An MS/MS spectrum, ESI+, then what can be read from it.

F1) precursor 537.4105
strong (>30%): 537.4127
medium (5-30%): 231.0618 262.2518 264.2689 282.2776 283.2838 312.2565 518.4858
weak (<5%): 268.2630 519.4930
Unknown. Retention time: 13.2 min.

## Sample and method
Source: Mus musculus
Acquired on: maXis
Study: CalTech murine model autism study
